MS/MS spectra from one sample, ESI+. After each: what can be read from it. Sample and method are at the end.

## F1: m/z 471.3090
95.0861 11 C7H11+
109.1012 14 C8H13+
121.1016 9 C9H13+
173.1328 8 C13H17+
429.2629 10 C24H38NaO5+ (loss of C3H6)
431.2777 13 C24H40NaO5+ (loss of C3H4)
435.2879 8
449.2534 8
453.2984 9 C27H42NaO4+ (loss of H2O)
471.3073 100 precursor
Call: Likely formula C27H44O5 ([M+Na]+, ion C27H44NaO5+). This scan alone may not settle the call. RT = 5.0 min

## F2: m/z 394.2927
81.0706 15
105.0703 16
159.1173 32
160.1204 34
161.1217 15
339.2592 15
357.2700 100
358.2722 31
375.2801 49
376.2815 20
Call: Fragments with one fitting formula: 159.1173 C12H15+, 105.0703 C8H9+, 81.0706 C6H9+. RT = 5.3 min

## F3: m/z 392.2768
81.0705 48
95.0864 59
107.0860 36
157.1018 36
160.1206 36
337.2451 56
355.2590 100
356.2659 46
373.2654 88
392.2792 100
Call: Fragments with one fitting formula: 157.1018 C12H13+, 107.0860 C8H11+, 95.0864 C7H11+, 81.0705 C6H9+. RT = 4.9 min

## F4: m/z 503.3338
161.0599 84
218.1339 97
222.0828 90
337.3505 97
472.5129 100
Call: Ion formula probably C28H48NaO6+. This scan alone may not settle the call. RT = 5.1 min

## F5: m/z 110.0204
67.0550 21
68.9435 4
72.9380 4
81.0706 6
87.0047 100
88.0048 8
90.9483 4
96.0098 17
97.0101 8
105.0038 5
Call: Likely magnesium adduct ion: MgC2H4N3O+. This scan alone may not settle the call. RT = 5.6 min

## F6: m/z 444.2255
75.0271 4
81.0705 4 C6H9+
130.0655 15 C9H8N+
148.0735 30 C7H11NNaO+
202.0840 92 C10H13NNaO2+
203.0878 4
315.1680 42 C16H24N2NaO3+
327.1679 18 C17H24N2NaO3+
427.2422 4
444.2267 100 precursor
Call: Ion formula probably C25H31N3NaO3+. RT = 4.9 min

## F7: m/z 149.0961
79.0547 7 C6H7+ (loss of C4H6O)
81.0705 10 C6H9+ (loss of C4H4O)
93.0705 25 C7H9+ (loss of C3H4O)
97.8723 6
105.0704 9 C8H9+ (loss of C2H4O)
107.0860 16 C8H11+ (loss of C2H2O)
121.0289 40
121.1015 25 C9H13+ (loss of CO)
126.9724 7
149.0963 100 precursor
Call: The ion is C10H13O+. RT = 5.6 min

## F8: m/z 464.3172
75.0271 100 C3H7S+
92.0534 31 C3H10NS+
174.0948 13 C8H16NOS+
209.1323 13 C16H17+
213.1642 11 C16H21+
227.1444 8 C16H19O+
227.1793 9 C17H23+
319.2421 15 C24H31+
337.2527 28 C24H33O+
428.2987 53 C27H42NOS+ (loss of 2 H2O)
Call: Tentatively CSCCNC(=O)CCC(C)C1CCC2C3C(O)CC4CC(O)CCC4(C)C3CC(O)C12C (C27H47NO4S, [M+H-H2O]+). Likely class: Steroids and steroid derivatives. RT = 5.1 min.
Chance of each structure for C27H47NO4S [M+H-H2O]+: CSCCNC(=O)CCC(C)C1CCC2C3C(O)CC4CC(O)CCC4(C)C3CC(O)C12C (0.58); CSCCNC(=O)CCC(C)C1CCC2C3C(O)C(O)C4CC(O)CCC4(C)C3CCC12C (0.09); none of these (0.33)

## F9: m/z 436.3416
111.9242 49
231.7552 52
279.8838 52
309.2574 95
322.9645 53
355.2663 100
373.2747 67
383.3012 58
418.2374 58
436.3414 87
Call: Ion formula probably C26H46NO4+. This scan alone may not settle the call. RT = 5.4 min

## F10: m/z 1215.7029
71.8974 2
96.9344 2
148.0734 19 C7H11NNaO+
202.0840 78
203.0868 4
315.1680 100
316.1712 6
327.1685 22
345.9787 2
619.3479 11
Call: Ion formula probably C66H96N8NaO12+. Likely class: Tetrapyrroles and derivatives. RT = 5.2 min.
Chance of each structure for C33H48N4O6 [2M+Na]+: Stercobilinogen, CCC1C(=O)NC(Cc2[nH]c(Cc3[nH]c(CC4NC(=O)C(C)C4CC)c(C)c3CCC(=O)O)c(CCC(=O)O)c2C)C1C (0.30); none of these (0.70)

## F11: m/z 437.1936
81.0704 11 C6H9+
95.0858 8 C7H11+
107.0858 5 C8H11+
109.1016 12 C8H13+
121.1017 10 C9H13+
151.1115 6 C10H15O+
270.1013 7
437.1943 100 precursor
Call: Ion formula probably C24H30NaO6+. RT = 5.6 min

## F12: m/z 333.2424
81.0705 24 C6H9+
105.0702 20 C8H9+
107.0857 24 C8H11+
109.1014 13 C8H13+
147.1171 100 C11H15+
159.1172 12 C12H15+
255.2111 14 C19H27+ (loss of C2H6O3)
297.2207 25
315.2314 35
333.2419 99 precursor
Call: Likely formula C21H32O3 ([M+H]+, ion C21H33O3+). RT = 5.2 min.
Chance of each structure for C21H32O3 [M+H]+: Alfaxalone, CC(=O)C1CCC2C3CCC4CC(O)CCC4(C)C3C(=O)CC12C (0.24); CC(=O)C1CCC2C3CCC4CCC(O)CC4(C)C3C(=O)CC12C (0.06); CC(=O)C1CCC2C3CCC4CCCC(O)C4(C)C3C(=O)CC12C (0.05); CC(=O)C1CCC2C3CCC4CC(O)C(=O)CC4(C)C3CCC12C (0.05); CC(=O)C1CCC2(C)C(CCC3C4CCC(=O)OC4(C)CCC32)C1 (in silico) (0.03); none of these (0.57)

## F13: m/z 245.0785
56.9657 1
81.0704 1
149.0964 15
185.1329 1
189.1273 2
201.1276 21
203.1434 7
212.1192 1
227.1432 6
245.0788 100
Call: Ion formula probably C12H14NaO4+. This ion alone may not settle the call. RT = 5.0 min

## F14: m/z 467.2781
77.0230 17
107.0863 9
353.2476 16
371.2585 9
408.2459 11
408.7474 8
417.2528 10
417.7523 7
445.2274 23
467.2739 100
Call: Fragments with one fitting formula: 107.0863 C8H11+, 77.0230 C2H5O3+. RT = 4.9 min

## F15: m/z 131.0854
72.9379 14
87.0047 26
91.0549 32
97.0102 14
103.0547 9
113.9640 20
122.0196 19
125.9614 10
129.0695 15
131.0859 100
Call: Neutral losses: C2H4 to 103.0547. Fragments with one fitting formula: 103.0547 C8H7+, 91.0549 C7H7+. Often a marker: 91.0549 (benzyl or tropylium); isomers are possible. RT = 5.5 min

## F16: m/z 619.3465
148.0734 23 C7H11NNaO+
184.0733 3
202.0840 83 C10H13NNaO2+
203.0874 4
283.1781 1
315.1680 100
316.1713 8
327.1680 22
328.1707 2
619.3474 3 precursor
Call: [M+Na]+ of C33H48N4O6, probably Stercobilinogen, CCC1C(=O)NC(Cc2[nH]c(Cc3[nH]c(CC4NC(=O)C(C)C4CC)c(C)c3CCC(=O)O)c(CCC(=O)O)c2C)C1C. RT = 5.1 min.
Chance of each structure for C33H48N4O6 [M+Na]+: Stercobilinogen, CCC1C(=O)NC(Cc2[nH]c(Cc3[nH]c(CC4NC(=O)C(C)C4CC)c(C)c3CCC(=O)O)c(CCC(=O)O)c2C)C1C (0.77); none of these (0.23)

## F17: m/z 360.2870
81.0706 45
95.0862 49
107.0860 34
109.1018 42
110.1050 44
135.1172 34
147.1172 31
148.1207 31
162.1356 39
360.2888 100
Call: Fragments with one fitting formula: 147.1172 C11H15+, 135.1172 C10H15+, 109.1018 C8H13+, 107.0860 C8H11+, 95.0862 C7H11+, 81.0706 C6H9+. RT = 5.4 min

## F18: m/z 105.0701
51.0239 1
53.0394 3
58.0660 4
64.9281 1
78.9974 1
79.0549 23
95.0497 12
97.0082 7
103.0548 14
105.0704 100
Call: The ion is C8H9+. RT = 5.2 min

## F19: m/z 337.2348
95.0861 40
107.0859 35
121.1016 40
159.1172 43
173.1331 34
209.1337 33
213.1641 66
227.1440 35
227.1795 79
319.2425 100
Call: Fragments with one fitting formula: 121.1016 C9H13+, 107.0859 C8H11+, 95.0861 C7H11+. RT = 5.5 min

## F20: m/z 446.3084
75.0270 100 C3H7S+
92.0535 28 C3H10NS+
174.0954 12 C8H16NOS+
209.1334 12 C16H17+
213.1632 9
227.1804 8 C17H23+
319.2420 16 C24H31+
337.2529 32 C24H33O+
428.2972 43
446.3070 9 precursor
Call: Tentatively CSCCNC(=O)CCC(C)C1CCC2C3C(O)CC4CC(O)CCC4(C)C3CC(O)C12C (C27H47NO4S, [M+H-2H2O]+). RT = 5.1 min.
Chance of each structure for C27H47NO4S [M+H-2H2O]+: CSCCNC(=O)CCC(C)C1CCC2C3C(O)CC4CC(O)CCC4(C)C3CC(O)C12C (0.67); none of these (0.33)

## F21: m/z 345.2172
146.0602 23 C9H8NO+
147.0553 27 C8H7N2O+
159.1173 10 C12H15+
206.0693 13 C10H10N2O3+•
219.0767 13 C11H11N2O3+
255.2110 57 C19H27+ (loss of CH2N2O3)
273.2211 22 C19H29O+ (loss of CN2O2)
284.2012 30 C19H26NO+ (loss of CH3NO2)
285.1964 100 C18H25N2O+ (loss of C2H4O2)
345.2172 97 precursor
Call: Likely formula C20H28N2O3 ([M+H]+, ion C20H29N2O3+). This scan alone may not settle the call. RT = 5.1 min

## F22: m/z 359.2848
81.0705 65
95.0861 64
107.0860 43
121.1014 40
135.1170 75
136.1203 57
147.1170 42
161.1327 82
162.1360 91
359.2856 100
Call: Fragments with one fitting formula: 147.1170 C11H15+, 135.1170 C10H15+, 121.1014 C9H13+, 107.0860 C8H11+, 95.0861 C7H11+, 81.0705 C6H9+. RT = 5.1 min

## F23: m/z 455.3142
95.0864 5 C7H11+
107.0859 6 C8H11+
109.1018 6 C8H13+
147.1175 6 C11H15+
149.0966 5 C10H13O+
165.0918 4 C10H13O2+
413.2664 100 C24H38NaO4+ (loss of C3H6)
414.2703 98
415.2747 10
455.3145 40 precursor
Call: Ion formula probably C27H44NaO4+. This scan alone may not settle the call. RT = 5.5 min

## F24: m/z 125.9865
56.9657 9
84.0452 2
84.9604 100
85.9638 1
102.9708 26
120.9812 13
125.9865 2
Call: Likely calcium adduct ion: CaC3H4NO2+. RT = 5.6 min

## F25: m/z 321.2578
69.0708 9 C5H9+
81.0707 10 C6H9+
95.0863 13 C7H11+
121.0652 8
149.0961 7
149.1326 7 C11H17+
159.1164 12 C12H15+
179.1427 10
211.1479 11 C16H19+
321.2586 100 precursor
Call: Ion formula probably C24H33+. This scan alone may not settle the call. RT = 5.0 min.
Chance of each structure for C24H36O2 [M+H-2H2O]+: CC12CCC(O)CC1=CC(O)C1C2CCC2(C)C(C3=CCCC3)CCC12 (0.26); CC#CC(C)(O)C1CCC2C3CC=C4CC(O)CCC4(C)C3CCC21C (0.05); CC12CCC(C3=CCCC3)CC1=CC(O)C1C2CCC2(C)C(O)CCC12 (0.05); C=CCC1(O)CC2C3CC=C4CC(O)CCC4(C)C3CCC2(C)C1=CC (0.03); none of these (0.61)

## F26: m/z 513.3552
54.0512 2
191.1048 6 C10H16NaO2+
198.8166 3
221.1176 3 C13H17O3+
289.1784 3 C16H26NaO3+
299.1043 3
345.2413 16 C20H34NaO3+
361.2336 13
513.3573 100 precursor
Call: Likely formula C30H50O5 ([M+Na]+, ion C30H50NaO5+). RT = 5.5 min

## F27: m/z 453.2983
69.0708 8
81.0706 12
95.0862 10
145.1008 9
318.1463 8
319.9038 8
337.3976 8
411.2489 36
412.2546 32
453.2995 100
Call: Ion formula probably C27H42NaO4+. This scan alone may not settle the call. RT = 4.9 min

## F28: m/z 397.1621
81.0707 6 C6H9+
107.0859 6 C8H11+
109.1016 7 C8H13+
121.1015 5 C9H13+
145.1012 4 C11H13+
147.1167 4 C11H15+
216.0758 72 C11H13NaO3+•
217.0818 6
379.3003 7
397.1625 100 precursor
Call: [M+Na]+ of C21H26O6, probably C=CCc1cc(OC)c(OC(C)C(O)c2ccc(O)c(OC)c2)c(OC)c1. Likely class: Phenols. RT = 5.2 min.
Chance of each structure for C21H26O6 [M+Na]+: C=CCc1cc(OC)c(OC(C)C(O)c2ccc(O)c(OC)c2)c(OC)c1 (0.77); COCC=Cc1ccc(OC(C)C(O)c2ccc(O)c(OC)c2)c(OC)c1 (in silico) (0.04); none of these (0.19)

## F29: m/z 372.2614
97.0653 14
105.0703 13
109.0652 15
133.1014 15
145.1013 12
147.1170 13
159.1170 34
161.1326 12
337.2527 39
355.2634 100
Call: Ion formula probably C24H35O3+. The selected precursor is its M+1 isotope peak. RT = 5.3 min

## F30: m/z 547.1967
73.0373 3
107.0497 7 C7H7O+
119.0492 8 C8H7O+
147.0442 100 C9H7O2+
167.0710 9 C9H11O3+
204.1575 4
229.0864 8 C14H13O3+
368.1225 4
383.1494 28 C22H23O6+
519.2338 4
Call: Ion formula probably C31H31O9+. RT = 5.1 min

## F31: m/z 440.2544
81.0706 10 C6H9+
107.0862 8 C8H11+
133.1009 7 C10H13+
136.1123 31 C9H14N+
152.0711 10 C8H10NO2+
194.0816 15 C10H12NO3+
269.1648 14 C17H21N2O+
287.1758 56 C17H23N2O2+
315.1707 100 C18H23N2O3+
316.1740 10
Call: Ion formula probably C25H34N3O4+. This ion alone may not settle the call. RT = 5.1 min

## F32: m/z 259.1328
136.1123 21
151.0753 17 C9H11O2+
165.0916 45 C10H13O2+ (loss of C6H6O)
189.0915 32 C12H13O2+ (loss of C4H6O)
215.1067 34 C14H15O2+ (loss of C2H4O)
217.1223 30 C14H17O2+ (loss of C2H2O)
225.1329 60
231.1384 44 C15H19O2+ (loss of CO)
241.1221 44 C16H17O2+ (loss of H2O)
259.1331 100 precursor
Call: The ion is C16H19O3+. RT = 5.0 min.
Chance of each structure for C16H20O4 [M+H-H2O]+: CC(=CCC1=C(C)C(=O)C(C)=C(C)C1=O)CCC(=O)O (0.22); Cc1c(C)c(O)c(C=CC2(C)CCC(=O)O2)c(C)c1O (0.14); none of these (0.64)

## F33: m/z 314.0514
119.0859 17 C9H11+
133.1017 10 C10H13+
157.1015 7 C12H13+
159.1159 7
190.0850 9
193.0317 8 C10H9O2S+
193.8829 6
218.0847 8
268.0455 10
314.0520 100 precursor
Call: Ion formula probably C13H16NO4S2+. This scan alone may not settle the call. RT = 5.0 min

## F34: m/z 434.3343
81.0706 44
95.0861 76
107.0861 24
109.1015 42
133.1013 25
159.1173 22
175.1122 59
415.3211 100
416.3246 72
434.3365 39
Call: The ion is C27H45O4+. Likely class: Steroids and steroid derivatives. The selected precursor is its M+1 isotope peak. RT = 5.0 min

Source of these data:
Source: Rattus norvegicus
MS platform: Q Exactive
Treatment: control diet
Time: time point 3
Material: feces
Method: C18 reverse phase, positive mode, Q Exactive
Latitude and longitude as deposited: 42.06 N, 87.67 W
Strain: Sprague Dawley
Sleep: ad libitum
Extract: methanol-water methanol-water (1:1)
Study: ONR Primary - Stool and Plasma
